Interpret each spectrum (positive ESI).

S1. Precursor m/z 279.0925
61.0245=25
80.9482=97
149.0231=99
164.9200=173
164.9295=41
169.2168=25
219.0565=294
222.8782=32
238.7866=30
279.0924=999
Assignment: Composition C18H16OP+; not identified further. Observed at 0.4 min.

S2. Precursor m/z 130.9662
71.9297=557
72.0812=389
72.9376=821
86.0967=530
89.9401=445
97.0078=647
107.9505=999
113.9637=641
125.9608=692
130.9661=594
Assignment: Probably not a sample metabolite as such: iron adduct ion, FeC2H5NO2+. Observed at 0.1 min.

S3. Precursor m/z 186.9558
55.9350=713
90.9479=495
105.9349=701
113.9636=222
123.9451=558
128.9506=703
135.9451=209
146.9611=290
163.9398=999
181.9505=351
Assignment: Reads as inorganic or metal-containing ion. Observed at 0.1 min.

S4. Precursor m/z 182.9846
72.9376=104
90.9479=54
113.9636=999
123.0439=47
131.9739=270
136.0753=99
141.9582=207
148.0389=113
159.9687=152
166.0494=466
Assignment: Reads as inorganic or metal-containing ion. Observed at 0.4 min.

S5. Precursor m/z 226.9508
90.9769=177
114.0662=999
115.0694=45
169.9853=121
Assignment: Reads as inorganic or metal-containing ion. This scan alone may not settle the call. Observed at 0.2 min.

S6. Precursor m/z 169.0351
70.0404=18
98.0351=29 (C3H4N3O+ (loss of C2HNO2))
124.0868=43
126.0296=143 (C4H4N3O2+ (loss of HNCO))
141.0403=251 (C4H5N4O2+ (loss of CO))
150.0546=17
151.0475=36
152.0087=74
152.0314=16
169.0351=999 (C5H5N4O3+ precursor)
Assignment: Likely Uric acid, O=c1[nH]c(=O)c2[nH]c(O)nc2[nH]1 (C5H4N4O3, [M+H]+). Class: Imidazopyrimidines. Observed at 0.3 min.
Ranked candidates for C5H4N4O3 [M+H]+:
- 78% Uric acid, O=c1[nH]c(=O)c2[nH]c(O)nc2[nH]1
- 5% 2,4-dihydro-1H-pyrazolo[4,3-d]pyrimidine-3,5,7-trione, O=c1[nH]c(=O)c2[nH][nH]c(=O)c2[nH]1
- 17% other

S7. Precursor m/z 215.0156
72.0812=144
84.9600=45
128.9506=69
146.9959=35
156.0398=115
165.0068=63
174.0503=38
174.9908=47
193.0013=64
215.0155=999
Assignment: Tentative composition C6H8NaO7+. Observed at 0.3 min.

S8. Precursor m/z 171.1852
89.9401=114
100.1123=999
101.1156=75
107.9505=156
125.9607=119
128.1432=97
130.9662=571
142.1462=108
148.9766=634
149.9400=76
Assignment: Likely formula C10H22N2 ([M+H]+, ion C10H23N2+). Some main peaks are unassigned, so the spectrum may be mixed. Observed at 0.1 min.

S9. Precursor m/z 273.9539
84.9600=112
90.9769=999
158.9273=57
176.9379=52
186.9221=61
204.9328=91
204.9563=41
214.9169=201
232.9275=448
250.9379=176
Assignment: Reads as inorganic or metal-containing ion. Observed at 0.2 min.

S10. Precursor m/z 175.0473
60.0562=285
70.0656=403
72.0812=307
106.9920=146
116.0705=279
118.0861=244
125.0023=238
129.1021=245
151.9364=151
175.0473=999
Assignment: Tentative composition C7H8N2NaO2+. This ion alone may not settle the call. Observed at 0.4 min.

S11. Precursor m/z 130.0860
84.0447=999 (C4H6NO+ (loss of C2H6O))
84.0811=424 (C5H10N+ (loss of CH2O2))
85.0480=50
86.0967=148 (C5H12N+ (loss of CO2))
130.0859=111 (C6H12NO2+ precursor)
Assignment: [M+H]+ of C6H11NO2; best candidate, uncertain: Pipecolic acid, O=C(O)C1CCCCN1. Class: Carboxylic acids and derivatives. Observed at 0.3 min.
Ranked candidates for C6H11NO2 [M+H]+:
- 68% Pipecolic acid, O=C(O)C1CCCCN1
- 32% other

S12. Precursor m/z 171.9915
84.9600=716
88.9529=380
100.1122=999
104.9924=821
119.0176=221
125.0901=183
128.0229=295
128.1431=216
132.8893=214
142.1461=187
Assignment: Unknown. Observed at 0.2 min.

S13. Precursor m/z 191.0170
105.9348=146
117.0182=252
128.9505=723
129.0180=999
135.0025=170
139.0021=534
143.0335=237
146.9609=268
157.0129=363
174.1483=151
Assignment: Reads as inorganic or metal-containing ion. This scan alone may not settle the call. Observed at 0.3 min.

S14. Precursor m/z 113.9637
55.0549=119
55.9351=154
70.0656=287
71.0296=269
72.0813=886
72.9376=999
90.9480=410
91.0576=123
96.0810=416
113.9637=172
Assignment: Probably not a sample metabolite as such: iron adduct ion, FeC2H4NO+. This scan alone may not settle the call. Observed at 0.1 min.

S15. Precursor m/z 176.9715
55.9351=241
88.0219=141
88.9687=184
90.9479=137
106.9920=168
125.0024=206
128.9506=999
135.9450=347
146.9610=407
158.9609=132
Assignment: Reads as inorganic or metal-containing ion. Observed at 0.1 min.

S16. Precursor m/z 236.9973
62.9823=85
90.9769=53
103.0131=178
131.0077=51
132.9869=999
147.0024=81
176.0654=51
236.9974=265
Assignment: Reads as inorganic or metal-containing ion. This scan alone may not settle the call. Observed at 0.3 min.

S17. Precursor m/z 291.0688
72.0813=42 (C4H10N+)
80.9482=42
159.0273=999 (C5H4N4NaO+ (loss of C5H8O4))
161.0320=104 (C6H6N2NaO2+ (loss of C4H6N2O3))
164.9199=73
176.0654=204 (C5H10N3O4+ (loss of C5H2NNaO))
291.0690=53 (C10H12N4NaO5+ precursor)
Assignment: Likely Inosine, O=c1nc[nH]c2c1ncn2C1OC(CO)C(O)C1O (C10H12N4O5, [M+Na]+). Class: Purine nucleosides. Observed at 0.4 min.
Ranked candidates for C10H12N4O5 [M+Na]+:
- 80% Inosine, O=c1nc[nH]c2c1ncn2C1OC(CO)C(O)C1O
- 3% Allopurinol riboside, OCC1OC(n2ncc3c(O)ncnc32)C(O)C1O
- 17% other

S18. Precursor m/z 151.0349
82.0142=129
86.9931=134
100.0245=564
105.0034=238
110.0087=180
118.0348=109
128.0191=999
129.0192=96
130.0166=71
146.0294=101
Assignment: Probably not a sample metabolite as such: magnesium adduct ion, MgC5H7N2O2+. Observed at 0.1 min.

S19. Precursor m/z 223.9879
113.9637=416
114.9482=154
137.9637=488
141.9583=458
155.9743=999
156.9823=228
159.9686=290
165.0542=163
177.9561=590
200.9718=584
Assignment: Reads as inorganic or metal-containing ion. Observed at 0.1 min.

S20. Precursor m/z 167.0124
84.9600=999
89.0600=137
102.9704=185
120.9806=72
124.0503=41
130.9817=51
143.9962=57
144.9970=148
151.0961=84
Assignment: Reads as inorganic or metal-containing ion. Observed at 0.4 min.

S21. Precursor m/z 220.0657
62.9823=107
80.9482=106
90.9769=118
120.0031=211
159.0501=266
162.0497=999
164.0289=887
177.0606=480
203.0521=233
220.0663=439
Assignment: Losses from the precursor: HNCO to 177.0606. Observed at 0.3 min.

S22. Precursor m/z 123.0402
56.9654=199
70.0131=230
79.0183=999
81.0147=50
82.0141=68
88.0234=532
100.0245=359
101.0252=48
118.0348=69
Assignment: Probably not a sample metabolite as such: magnesium adduct ion, MgC4H7N2O+. This scan alone may not settle the call. Observed at 0.2 min.

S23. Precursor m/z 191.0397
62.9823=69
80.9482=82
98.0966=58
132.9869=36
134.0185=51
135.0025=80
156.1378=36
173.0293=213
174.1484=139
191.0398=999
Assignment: Losses from the precursor: H2O to 173.0293. Observed at 0.3 min.

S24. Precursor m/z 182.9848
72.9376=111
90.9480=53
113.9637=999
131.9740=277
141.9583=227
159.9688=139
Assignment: Reads as inorganic or metal-containing ion. Observed at 0.1 min.

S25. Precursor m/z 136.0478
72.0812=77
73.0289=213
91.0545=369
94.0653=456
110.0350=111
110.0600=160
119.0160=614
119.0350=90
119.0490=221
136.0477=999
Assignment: Composition C4H7N3NaO+; not identified further. This ion alone may not settle the call. Some main peaks are unassigned, so the spectrum may be mixed. Observed at 0.2 min.

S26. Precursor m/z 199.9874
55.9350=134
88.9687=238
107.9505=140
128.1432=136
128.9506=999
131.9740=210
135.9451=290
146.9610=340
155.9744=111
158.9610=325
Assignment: Reads as inorganic or metal-containing ion. Observed at 0.1 min.

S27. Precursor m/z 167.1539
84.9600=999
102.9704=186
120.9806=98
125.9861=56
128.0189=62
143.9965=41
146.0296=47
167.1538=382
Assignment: Tentative composition C10H19N2+. The call may need more than this one scan. Some main peaks are unassigned, so the spectrum may be mixed. Observed at 0.1 min.

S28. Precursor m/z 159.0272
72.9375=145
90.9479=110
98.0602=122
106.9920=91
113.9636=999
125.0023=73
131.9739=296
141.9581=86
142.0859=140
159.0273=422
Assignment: Reads as inorganic or metal-containing ion. This scan alone may not settle the call. Observed at 0.3 min.

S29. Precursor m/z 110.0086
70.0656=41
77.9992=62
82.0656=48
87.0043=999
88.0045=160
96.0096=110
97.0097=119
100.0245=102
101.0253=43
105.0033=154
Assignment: Probably not a sample metabolite as such: magnesium adduct ion, MgC3H4NO2+. Observed at 0.4 min.

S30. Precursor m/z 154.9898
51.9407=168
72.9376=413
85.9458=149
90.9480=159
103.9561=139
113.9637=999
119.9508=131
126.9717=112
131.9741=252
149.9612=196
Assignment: Reads as inorganic or metal-containing ion. Observed at 0.2 min.

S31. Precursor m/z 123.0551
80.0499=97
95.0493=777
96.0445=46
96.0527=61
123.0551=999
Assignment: Composition C6H7N2O+; not identified further. Observed at 0.3 min.

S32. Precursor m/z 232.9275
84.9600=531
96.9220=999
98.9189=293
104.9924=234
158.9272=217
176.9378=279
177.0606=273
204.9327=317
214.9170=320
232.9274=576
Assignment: Reads as inorganic or metal-containing ion. Observed at 0.2 min.

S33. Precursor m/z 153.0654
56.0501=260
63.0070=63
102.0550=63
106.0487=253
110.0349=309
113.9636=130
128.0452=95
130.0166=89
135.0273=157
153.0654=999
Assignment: Likely formula C7H8N2O2 ([M+H]+, ion C7H9N2O2+). Observed at 0.3 min.

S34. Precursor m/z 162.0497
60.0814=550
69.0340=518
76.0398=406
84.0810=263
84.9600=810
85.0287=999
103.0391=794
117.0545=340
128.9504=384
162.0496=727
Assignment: No annotation. Observed at 0.3 min.

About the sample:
Organism or sample type: Homo sapiens
Acquired on: Q Exactive
Sample metadata: material: blood plasma
Dataset: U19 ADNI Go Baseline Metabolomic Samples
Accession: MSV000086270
